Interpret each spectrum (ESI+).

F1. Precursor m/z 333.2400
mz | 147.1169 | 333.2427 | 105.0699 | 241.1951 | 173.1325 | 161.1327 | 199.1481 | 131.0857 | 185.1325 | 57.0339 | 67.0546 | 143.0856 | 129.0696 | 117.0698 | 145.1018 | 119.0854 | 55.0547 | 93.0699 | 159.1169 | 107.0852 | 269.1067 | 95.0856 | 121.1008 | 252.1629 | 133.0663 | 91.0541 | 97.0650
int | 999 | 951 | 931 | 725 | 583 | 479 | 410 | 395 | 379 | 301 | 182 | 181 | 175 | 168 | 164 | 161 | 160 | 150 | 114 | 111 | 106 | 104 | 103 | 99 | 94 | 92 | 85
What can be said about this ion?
Tentative composition C21H33O3+. (p = 0.79). RT 5.1 min.
Fragment ions: 55.0547: C4H7+; 57.0339: C3H5O+; 67.0546: C5H7+; 91.0541: C7H7+; 93.0699: C7H9+; 95.0856: C7H11+; 97.0650: C6H9O+; 105.0699: C8H9+; 107.0852: C8H11+; 117.0698: C9H9+; 119.0854: C9H11+; 121.1008: C9H13+; 129.0696: C10H9+; 131.0857: C10H11+; 143.0856: C11H11+ (loss of C10H22O3); 145.1018: C11H13+ (loss of C10H20O3); 147.1169: C11H15+ (loss of C10H18O3); 159.1169: C12H15+ (loss of C9H18O3); 161.1327: C12H17+ (loss of C9H16O3); 173.1325: C13H17+ (loss of C8H16O3); 185.1325: C14H17+ (loss of C7H16O3); 199.1481: C15H19+ (loss of C6H14O3); 241.1951: C18H25+ (loss of C3H8O3); 333.2427: C21H33O3+ precursor
Candidates for C21H32O3 [M+H]+, with the chance of each: CCC(=O)OC1CCC2C3CCC4=C(CCC(O)C4)C3CCC12C 6%; 5beta-dihydrodeoxycorticosterone, CC12CCC(=O)CC1CCC1C2CCC2(C)C(C(=O)CO)CCC12 4%; something else 90%

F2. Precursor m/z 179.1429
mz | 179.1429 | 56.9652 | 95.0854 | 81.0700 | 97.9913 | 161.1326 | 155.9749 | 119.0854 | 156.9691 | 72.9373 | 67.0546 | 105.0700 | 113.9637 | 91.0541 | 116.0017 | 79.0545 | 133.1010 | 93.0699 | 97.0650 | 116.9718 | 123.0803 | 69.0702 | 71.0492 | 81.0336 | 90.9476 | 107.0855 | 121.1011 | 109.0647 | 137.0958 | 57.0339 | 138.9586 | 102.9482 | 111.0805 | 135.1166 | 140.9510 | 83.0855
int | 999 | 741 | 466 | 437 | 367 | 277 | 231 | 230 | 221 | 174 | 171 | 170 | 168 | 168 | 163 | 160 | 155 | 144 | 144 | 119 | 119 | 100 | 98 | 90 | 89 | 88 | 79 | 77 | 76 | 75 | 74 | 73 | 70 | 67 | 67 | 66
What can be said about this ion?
Composition C12H19O+; not identified further. (p = 0.99). RT 5.1 min.
Fragment ions: 57.0339: C3H5O+ (loss of C9H14); 67.0546: C5H7+ (loss of C7H12O); 69.0702: C5H9+ (loss of C7H10O); 71.0492: C4H7O+ (loss of C8H12); 79.0545: C6H7+ (loss of C6H12O); 81.0336: C5H5O+ (loss of C7H14); 81.0700: C6H9+ (loss of C6H10O); 83.0855: C6H11+ (loss of C6H8O); 91.0541: C7H7+ (loss of C5H12O); 93.0699: C7H9+ (loss of C5H10O); 95.0854: C7H11+ (loss of C5H8O); 97.0650: C6H9O+ (loss of C6H10); 105.0700: C8H9+ (loss of C4H10O); 107.0855: C8H11+ (loss of C4H8O); 109.0647: C7H9O+ (loss of C5H10); 111.0805: C7H11O+ (loss of C5H8); 119.0854: C9H11+ (loss of C3H8O); 121.1011: C9H13+ (loss of C3H6O); 123.0803: C8H11O+ (loss of C4H8); 133.1010: C10H13+ (loss of C2H6O); 135.1166: C10H15+ (loss of C2H4O); 137.0958: C9H13O+ (loss of C3H6); 161.1326: C12H17+ (loss of H2O); 179.1429: C12H19O+ precursor
Candidates for C12H18O [M+H]+, with the chance of each: 2-cyclohexylidenecyclohexan-1-one, O=C1CCCCC1=C1CCCCC1 38%; dodeca-2,4,6-trienal, CCCCCC=CC=CC=CC=O 5%; something else 57%

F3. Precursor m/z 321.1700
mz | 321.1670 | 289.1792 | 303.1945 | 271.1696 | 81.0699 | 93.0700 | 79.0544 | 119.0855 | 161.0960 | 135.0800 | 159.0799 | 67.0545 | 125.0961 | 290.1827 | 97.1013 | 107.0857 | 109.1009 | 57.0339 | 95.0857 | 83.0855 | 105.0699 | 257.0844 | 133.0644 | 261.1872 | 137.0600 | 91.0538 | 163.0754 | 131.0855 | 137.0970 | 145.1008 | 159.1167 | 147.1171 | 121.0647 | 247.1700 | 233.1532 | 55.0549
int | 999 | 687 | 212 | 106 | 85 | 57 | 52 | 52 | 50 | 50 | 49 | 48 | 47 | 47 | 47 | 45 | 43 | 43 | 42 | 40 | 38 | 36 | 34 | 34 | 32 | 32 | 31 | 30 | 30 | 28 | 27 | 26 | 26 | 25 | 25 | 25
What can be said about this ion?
Low-mass fragments fit 135.0800 C9H11O+, 125.0961 C8H13O+, 119.0855 C9H11+, 109.1009 C8H13+, 107.0857 C8H11+, 105.0699 C8H9+, 97.1013 C7H13+, 95.0857 C7H11+, 93.0700 C7H9+, 83.0855 C6H11+, 81.0699 C6H9+, 79.0544 C6H7+, 67.0545 C5H7+, 57.0339 C3H5O+. RT 5.2 min.

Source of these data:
Organism: Mus musculus
Acquired on: Q Exactive
Preparation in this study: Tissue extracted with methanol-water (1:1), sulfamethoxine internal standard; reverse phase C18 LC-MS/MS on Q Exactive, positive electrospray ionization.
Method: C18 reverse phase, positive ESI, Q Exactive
Extract: methanol-water (1:1)
Material: ovary
Sex: female
Study: ABX 3D Mouse Plates 17-21
MassIVE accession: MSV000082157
